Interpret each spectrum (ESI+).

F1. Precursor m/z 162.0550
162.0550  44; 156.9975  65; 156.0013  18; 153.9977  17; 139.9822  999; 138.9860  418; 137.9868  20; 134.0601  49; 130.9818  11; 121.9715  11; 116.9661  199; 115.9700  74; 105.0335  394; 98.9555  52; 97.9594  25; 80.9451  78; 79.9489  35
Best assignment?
Tentative composition C9H8NO2+. Possibly formed in the source. Much of the strong signal is not assigned to this ion. RT = 3.3 min

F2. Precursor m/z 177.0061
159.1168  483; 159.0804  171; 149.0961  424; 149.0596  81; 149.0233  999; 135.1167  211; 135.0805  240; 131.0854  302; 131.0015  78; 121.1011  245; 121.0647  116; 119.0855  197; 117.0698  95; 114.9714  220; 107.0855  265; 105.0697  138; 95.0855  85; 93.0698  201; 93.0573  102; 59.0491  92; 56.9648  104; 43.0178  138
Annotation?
Low-mass fragments fit 43.0178 C2H3O+. Formula: undetermined. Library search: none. RT = 3.1 min

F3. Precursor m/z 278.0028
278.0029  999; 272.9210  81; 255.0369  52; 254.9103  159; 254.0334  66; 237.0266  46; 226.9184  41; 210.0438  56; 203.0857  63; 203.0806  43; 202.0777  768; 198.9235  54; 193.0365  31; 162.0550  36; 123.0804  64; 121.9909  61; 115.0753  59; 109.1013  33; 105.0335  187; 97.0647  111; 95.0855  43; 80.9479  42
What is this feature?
The ion is C9H9N3NaO2S2+. A better scan would help confirm this. RT = 3.2 min

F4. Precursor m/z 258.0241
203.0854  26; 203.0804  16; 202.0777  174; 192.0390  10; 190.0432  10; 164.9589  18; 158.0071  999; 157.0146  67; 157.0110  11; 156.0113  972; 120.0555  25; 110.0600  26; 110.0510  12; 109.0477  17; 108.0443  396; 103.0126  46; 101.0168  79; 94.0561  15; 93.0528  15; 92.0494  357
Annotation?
Formula: undetermined. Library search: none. RT = 3.1 min

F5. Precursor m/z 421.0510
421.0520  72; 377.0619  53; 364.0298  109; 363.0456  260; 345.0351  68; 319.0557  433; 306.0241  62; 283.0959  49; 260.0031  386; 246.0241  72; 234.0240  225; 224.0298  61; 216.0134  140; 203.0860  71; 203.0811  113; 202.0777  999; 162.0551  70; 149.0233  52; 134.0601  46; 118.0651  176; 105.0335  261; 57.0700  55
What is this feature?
Formula candidates: C17H13N2O11+ 0.81. The first would be C17H12N2O11 as [M+H]+. Under C17H13N2O11+: peaks explained: 377.0619 C16H13N2O9+, 364.0298 C15H10NO10+, 363.0456 C15H11N2O9+, 345.0351 C15H9N2O8+, 319.0557 C14H11N2O7+, 306.0241 C13H8NO8+, 260.0031 C8H6NO9+, 246.0241 C8H8NO8+, 234.0240 C7H8NO8+, 216.0134 C7H6NO7+, 162.0551 C9H8NO2+, 149.0233 C8H5O3+, 134.0601 C8H8NO+, 118.0651 C8H8N+, 105.0335 C7H5O+. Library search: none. RT = 3.3 min

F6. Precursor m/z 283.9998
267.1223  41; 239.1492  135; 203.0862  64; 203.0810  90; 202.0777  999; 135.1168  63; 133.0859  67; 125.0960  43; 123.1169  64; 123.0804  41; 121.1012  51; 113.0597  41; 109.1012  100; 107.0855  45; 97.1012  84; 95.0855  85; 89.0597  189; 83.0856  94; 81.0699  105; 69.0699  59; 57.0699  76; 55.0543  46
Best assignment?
Low-mass fragments fit 83.0856 C6H11+, 81.0699 C6H9+, 69.0699 C5H9+, 57.0699 C4H9+. Formula: undetermined. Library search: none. RT = 3.1 min

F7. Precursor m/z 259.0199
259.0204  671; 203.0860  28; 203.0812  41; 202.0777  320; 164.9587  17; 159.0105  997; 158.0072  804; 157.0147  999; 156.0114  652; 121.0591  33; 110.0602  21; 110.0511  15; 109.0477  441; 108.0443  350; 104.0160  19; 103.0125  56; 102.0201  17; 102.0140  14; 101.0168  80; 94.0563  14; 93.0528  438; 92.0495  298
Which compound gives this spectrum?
Formula: undetermined. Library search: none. RT = 3.1 min

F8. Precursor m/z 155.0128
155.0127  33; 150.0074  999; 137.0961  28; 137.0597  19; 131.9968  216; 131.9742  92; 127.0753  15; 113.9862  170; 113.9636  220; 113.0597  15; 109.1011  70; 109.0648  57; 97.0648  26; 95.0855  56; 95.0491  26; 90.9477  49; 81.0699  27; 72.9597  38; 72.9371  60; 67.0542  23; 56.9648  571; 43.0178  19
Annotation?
Reads as calcium adduct ion (CaC4H7N2O2+). RT = 3.2 min

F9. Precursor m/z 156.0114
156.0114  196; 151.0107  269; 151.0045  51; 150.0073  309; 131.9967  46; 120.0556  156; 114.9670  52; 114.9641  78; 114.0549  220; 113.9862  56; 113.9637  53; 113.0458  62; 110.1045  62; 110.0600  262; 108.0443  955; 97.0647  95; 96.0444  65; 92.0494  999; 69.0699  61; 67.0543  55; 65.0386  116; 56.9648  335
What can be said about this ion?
Ion C6H6NO2S+, likely [M+H]+ of C6H5NO2S; structure open. RT = 3.2 min.
Fragment ions: 156.0114 = C6H6NO2S+ (precursor) | 113.9637 = C3NO2S+ (C3H6 lost) | 108.0443 = C6H6NO+ (OS lost) | 96.0444 = C5H6NO+ (COS lost) | 92.0494 = C6H6N+ (O2S lost) | 65.0386 = C5H5+ (CHNO2S lost)

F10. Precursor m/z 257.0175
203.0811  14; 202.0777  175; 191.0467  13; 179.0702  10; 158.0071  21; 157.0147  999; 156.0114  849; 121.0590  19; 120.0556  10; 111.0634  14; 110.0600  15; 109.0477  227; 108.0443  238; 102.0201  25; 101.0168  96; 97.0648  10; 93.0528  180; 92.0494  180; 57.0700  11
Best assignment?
Formula: undetermined. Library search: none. RT = 3.1 min

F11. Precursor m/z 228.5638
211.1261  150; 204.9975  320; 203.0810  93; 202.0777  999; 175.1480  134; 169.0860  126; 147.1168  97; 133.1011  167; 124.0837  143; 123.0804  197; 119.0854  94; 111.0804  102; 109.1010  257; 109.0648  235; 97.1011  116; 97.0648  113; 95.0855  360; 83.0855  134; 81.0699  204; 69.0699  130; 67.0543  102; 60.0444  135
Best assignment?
Formula: undetermined. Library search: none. RT = 3.0 min

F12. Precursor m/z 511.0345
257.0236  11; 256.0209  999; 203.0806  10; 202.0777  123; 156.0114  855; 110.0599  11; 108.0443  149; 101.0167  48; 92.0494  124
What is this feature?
Possibly a dimer of the ion at 256.0209. Low-mass fragments fit 108.0443 C6H6NO+, 92.0494 C6H6N+. Formula: undetermined. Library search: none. RT = 3.1 min

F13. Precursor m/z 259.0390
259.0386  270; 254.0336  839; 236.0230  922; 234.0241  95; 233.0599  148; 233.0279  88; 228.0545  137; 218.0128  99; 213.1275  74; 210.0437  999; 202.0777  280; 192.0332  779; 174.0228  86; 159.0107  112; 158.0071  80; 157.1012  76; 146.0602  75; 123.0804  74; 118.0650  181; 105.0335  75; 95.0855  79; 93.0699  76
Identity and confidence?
Low-mass fragments fit 118.0650 C8H8N+, 95.0855 C7H11+, 93.0699 C7H9+. Formula: undetermined. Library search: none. RT = 3.3 min

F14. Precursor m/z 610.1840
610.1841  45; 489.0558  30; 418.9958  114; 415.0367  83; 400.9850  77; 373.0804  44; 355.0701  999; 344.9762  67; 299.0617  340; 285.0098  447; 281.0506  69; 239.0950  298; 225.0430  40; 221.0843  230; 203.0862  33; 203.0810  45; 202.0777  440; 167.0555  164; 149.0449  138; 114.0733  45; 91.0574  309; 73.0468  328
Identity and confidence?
Likely siloxane background ion. RT = 3.2 min

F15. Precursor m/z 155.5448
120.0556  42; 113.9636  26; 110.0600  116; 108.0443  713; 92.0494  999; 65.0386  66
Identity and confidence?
Formula: undetermined. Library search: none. RT = 3.1 min

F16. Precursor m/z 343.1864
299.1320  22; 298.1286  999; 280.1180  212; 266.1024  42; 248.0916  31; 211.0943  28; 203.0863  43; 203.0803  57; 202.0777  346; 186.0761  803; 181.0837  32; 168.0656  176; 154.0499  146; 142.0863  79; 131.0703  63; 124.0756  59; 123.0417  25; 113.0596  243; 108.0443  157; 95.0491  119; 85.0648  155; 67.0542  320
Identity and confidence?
Ion C16H27N2O6+, likely [M+NH4]+ of C16H23NO6; structure open. RT = 3.3 min.
Fragment ions: 298.1286 = C14H20NO6+ (C2H7N lost) | 280.1180 = C14H18NO5+ (C2H9NO lost) | 266.1024 = C13H16NO5+ (C3H11NO lost) | 186.0761 = C8H12NO4+ | 168.0656 = C8H10NO3+ | 154.0499 = C7H8NO3+ | 142.0863 = C7H12NO2+ | 131.0703 = C6H11O3+ | 124.0756 = C7H10NO+ | 113.0596 = C6H9O2+ | 108.0443 = C6H6NO+ | 95.0491 = C6H7O+ | 85.0648 = C5H9O+ | 67.0542 = C5H7+

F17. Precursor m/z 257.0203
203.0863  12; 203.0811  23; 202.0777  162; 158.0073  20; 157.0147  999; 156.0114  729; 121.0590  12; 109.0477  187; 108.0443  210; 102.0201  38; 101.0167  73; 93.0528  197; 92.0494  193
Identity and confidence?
Formula: undetermined. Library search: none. RT = 3.1 min

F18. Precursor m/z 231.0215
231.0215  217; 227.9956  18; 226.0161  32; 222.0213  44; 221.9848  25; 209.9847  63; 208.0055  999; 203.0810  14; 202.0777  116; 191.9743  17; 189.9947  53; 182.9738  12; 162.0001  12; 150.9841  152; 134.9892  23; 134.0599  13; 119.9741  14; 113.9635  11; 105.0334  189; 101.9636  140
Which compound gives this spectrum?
Reads as iron adduct ion (FeC10H11N2O+). RT = 3.2 min

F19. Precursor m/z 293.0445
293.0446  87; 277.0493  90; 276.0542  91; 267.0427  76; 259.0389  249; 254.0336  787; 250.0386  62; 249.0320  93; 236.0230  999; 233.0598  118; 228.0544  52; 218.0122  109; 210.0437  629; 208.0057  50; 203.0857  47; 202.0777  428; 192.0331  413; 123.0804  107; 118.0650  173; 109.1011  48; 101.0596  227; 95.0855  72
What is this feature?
Precursor loses C2H5NO2 to 218.0122. Low-mass fragments fit 118.0650 C8H8N+, 101.0596 C5H9O2+. Formula: undetermined. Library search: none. RT = 3.2 min

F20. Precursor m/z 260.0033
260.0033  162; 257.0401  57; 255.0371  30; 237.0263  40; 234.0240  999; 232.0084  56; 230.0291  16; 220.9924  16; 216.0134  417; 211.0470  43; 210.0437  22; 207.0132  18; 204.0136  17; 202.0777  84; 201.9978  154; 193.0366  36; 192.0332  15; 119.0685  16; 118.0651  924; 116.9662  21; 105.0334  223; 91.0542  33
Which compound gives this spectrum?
Precursor loses CO2 to 216.0134. Formula: undetermined. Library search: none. RT = 3.2 min

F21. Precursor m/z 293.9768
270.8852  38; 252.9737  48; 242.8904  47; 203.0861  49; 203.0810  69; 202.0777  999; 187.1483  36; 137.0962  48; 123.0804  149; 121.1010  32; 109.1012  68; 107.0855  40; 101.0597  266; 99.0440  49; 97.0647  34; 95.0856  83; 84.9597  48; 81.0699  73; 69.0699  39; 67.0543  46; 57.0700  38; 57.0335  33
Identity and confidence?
Tentative composition C9H9KN3O2S2+. This ion alone may not settle the call. Much of the strong signal is not assigned to this ion. RT = 3.1 min

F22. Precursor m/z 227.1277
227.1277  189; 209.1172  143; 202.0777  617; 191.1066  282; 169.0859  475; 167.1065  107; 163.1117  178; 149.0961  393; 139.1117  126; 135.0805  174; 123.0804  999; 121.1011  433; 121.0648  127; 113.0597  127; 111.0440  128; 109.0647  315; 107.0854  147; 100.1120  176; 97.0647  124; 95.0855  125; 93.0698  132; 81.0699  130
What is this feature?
Ion C12H19O4+, likely [M+H]+ of C12H18O4; structure open. RT = 3.2 min.
Fragment ions: 227.1277 = C12H19O4+ (precursor) | 209.1172 = C12H17O3+ (H2O lost) | 191.1066 = C12H15O2+ (2 H2O lost) | 169.0859 = C9H13O3+ (C3H6O lost) | 167.1065 = C10H15O2+ (C2H4O2 lost) | 163.1117 = C11H15O+ (CH2O2 + H2O lost) | 149.0961 = C10H13O+ (C2H6O3 lost) | 139.1117 = C9H15O+ (C3H4O3 lost) | 135.0805 = C9H11O+ (C3H8O3 lost) | 121.0648 = C8H9O+ | 113.0597 = C6H9O2+ | 111.0440 = C6H7O2+ | 109.0647 = C7H9O+ | 107.0854 = C8H11+ | 97.0647 = C6H9O+ | 95.0855 = C7H11+ | 93.0698 = C7H9+ | 81.0699 = C6H9+

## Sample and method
Method: laboratory 19
Run type: pooled QC
Dataset: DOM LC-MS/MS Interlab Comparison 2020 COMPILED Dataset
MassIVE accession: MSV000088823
